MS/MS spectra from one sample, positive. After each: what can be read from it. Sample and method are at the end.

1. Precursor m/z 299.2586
pk 57.0702 345 (C4H9+)
pk 67.0544 246 (C5H7+)
pk 69.0700 480 (C5H9+)
pk 81.0700 521 (C6H9+)
pk 83.0856 564 (C6H11+)
pk 85.1012 353 (C6H13+)
pk 89.0598 240
pk 95.0855 601 (C7H11+)
pk 97.1013 539 (C7H13+)
pk 103.0390 681 (C4H7O3+ (loss of C14H28))
pk 109.1011 300 (C8H13+ (loss of C10H22O3))
pk 111.1168 229 (C8H15+ (loss of C10H20O3))
pk 113.0961 362 (C7H13O+ (loss of C11H22O2))
pk 128.0706 999
pk 184.1448 290
pk 257.2673 569
pk 263.2373 225 (C18H31O+ (loss of 2 H2O))
pk 299.2594 451 (C18H35O3+ (precursor))
Call: The ion is C18H35O3+. RT = 3.1 min.
Ranked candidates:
  FA 18:1+1O, CCCCCCCCC1OC1CCCCCCCC(=O)O as [M+H]+: 0.11
  6,7-dihydroxyoctadecanoic acid, CCCCCCCCCCCC(O)C(O)CCCCC(=O)O as [M+H-H2O]+: 0.04
  2,12-dihydroxyoctadecanoic acid, CCCCCCC(O)CCCCCCCCCC(O)C(=O)O as [M+H-H2O]+: 0.04
  not listed: 0.81

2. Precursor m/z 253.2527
pk 55.0546 159 (C4H7+ (loss of C13H26O))
pk 57.0702 246 (C4H9+ (loss of C13H24O))
pk 58.0654 136
pk 67.0544 277 (C5H7+ (loss of C12H26O))
pk 69.0700 339 (C5H9+ (loss of C12H24O))
pk 71.0492 150 (C4H7O+ (loss of C13H26))
pk 71.0857 195 (C5H11+ (loss of C12H22O))
pk 81.0700 582 (C6H9+ (loss of C11H24O))
pk 83.0856 597 (C6H11+ (loss of C11H22O))
pk 87.0442 136
pk 95.0856 999 (C7H11+ (loss of C10H22O))
pk 97.1012 387 (C7H13+ (loss of C10H20O))
pk 109.1014 705 (C8H13+ (loss of C9H20O))
pk 111.1171 144 (C8H15+ (loss of C9H18O))
pk 123.1167 222 (C9H15+ (loss of C8H18O))
pk 140.0682 273
pk 211.1457 141
pk 231.0318 515
Call: Ion C17H33O+, likely [M+H]+ of C17H32O; structure open. RT = 3.1 min

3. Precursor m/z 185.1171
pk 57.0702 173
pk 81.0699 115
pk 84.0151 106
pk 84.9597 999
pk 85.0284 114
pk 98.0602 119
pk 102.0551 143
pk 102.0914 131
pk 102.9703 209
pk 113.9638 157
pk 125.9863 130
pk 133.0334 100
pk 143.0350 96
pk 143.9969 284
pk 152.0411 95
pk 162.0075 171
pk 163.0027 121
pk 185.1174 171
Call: Best ion formula, uncertain: C10H17O3+. Much of the strong signal is not assigned to this ion. RT = 3.1 min

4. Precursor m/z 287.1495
pk 69.0337 55 (C4H5O+)
pk 102.0549 22
pk 113.0598 999 (C6H9O2+ (loss of C8H14O4))
pk 114.0631 51
pk 227.0891 28
pk 230.1390 46
pk 245.1270 25
pk 269.1012 36
pk 287.1465 168 (C14H23O6+ (precursor))
Call: Best ion formula, uncertain: C14H23O6+. Another ion of the same compound would help confirm this. RT = 3.1 min

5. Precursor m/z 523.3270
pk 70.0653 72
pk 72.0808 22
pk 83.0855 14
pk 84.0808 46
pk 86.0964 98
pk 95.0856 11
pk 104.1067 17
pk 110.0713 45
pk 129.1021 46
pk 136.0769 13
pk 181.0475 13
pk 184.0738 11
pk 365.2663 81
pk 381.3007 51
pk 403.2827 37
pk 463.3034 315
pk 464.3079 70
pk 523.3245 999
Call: Small ions: 129.1021 C6H13N2O+, 110.0713 C5H8N3+, 104.1067 C5H14NO+, 86.0964 C5H12N+, 84.0808 C5H10N+, 72.0808 C4H10N+, 70.0653 C4H8N+. Commonly read as 70.0653 (proline immonium), though other structures fit. RT = 3.1 min

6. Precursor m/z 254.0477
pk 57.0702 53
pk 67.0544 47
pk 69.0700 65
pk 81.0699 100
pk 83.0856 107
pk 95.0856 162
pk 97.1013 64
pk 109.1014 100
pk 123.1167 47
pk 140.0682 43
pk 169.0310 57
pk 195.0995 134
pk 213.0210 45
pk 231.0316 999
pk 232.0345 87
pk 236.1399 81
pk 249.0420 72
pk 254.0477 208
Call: Small ions: 95.0856 C7H11+, 81.0699 C6H9+, 69.0700 C5H9+, 57.0702 C4H9+. RT = 3.2 min

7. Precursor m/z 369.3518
pk 81.0700 239 (C6H9+)
pk 83.0856 176 (C6H11+)
pk 87.0441 122
pk 95.0855 316 (C7H11+)
pk 97.1012 152 (C7H13+)
pk 103.0391 327
pk 107.0856 146 (C8H11+)
pk 109.1013 351 (C8H13+)
pk 117.0547 127
pk 121.1013 118 (C9H13+)
pk 123.1168 145 (C9H15+)
pk 135.1170 348 (C10H15+)
pk 147.1169 526 (C11H15+)
pk 149.1326 155 (C11H17+)
pk 161.1326 474 (C12H17+)
pk 175.1484 173 (C13H19+ (loss of C14H26))
pk 325.1863 200
pk 369.3514 999 (C27H45+ (precursor))
Call: [M+H-2H2O]+ of C27H48O2; a weak lead is 5-beta-cholestan-3-beta,6-beta-diol, CC(C)CCCC(C)C1CCC2C3CC(O)C4CC(O)CCC4(C)C3CCC12C or something close to it. Class: Steroids and steroid derivatives. RT = 3.2 min.
Ranked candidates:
  Cholesterol, CC(C)CCCC(C)C1CCC2C3CC=C4CC(O)CCC4(C)C3CCC12C as [M+H-H2O]+: 0.30
  5-beta-cholestan-3-beta,6-beta-diol, CC(C)CCCC(C)C1CCC2C3CC(O)C4CC(O)CCC4(C)C3CCC12C as [M+H-2H2O]+: 0.05
  not listed: 0.65

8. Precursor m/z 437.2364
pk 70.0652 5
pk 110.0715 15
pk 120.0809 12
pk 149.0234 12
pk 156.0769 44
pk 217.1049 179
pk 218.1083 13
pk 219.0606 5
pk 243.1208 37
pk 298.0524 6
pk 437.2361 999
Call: Small ions: 156.0769 C6H10N3O2+, 120.0809 C8H10N+, 110.0715 C5H8N3+. RT = 3.3 min

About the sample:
Organism or sample type: Baboon
Acquired on: Q Exactive
Study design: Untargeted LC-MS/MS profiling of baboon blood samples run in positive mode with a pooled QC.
Preparation in this study: Polar C18 column, positive polarity, Q Exactive Plus, data-dependent MS2.
Material: blood
Method: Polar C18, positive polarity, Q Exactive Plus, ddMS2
Project: UTEP Baboon Blood Polar-C18 Positive-Polarity QExactivePlus ddMS2
MassIVE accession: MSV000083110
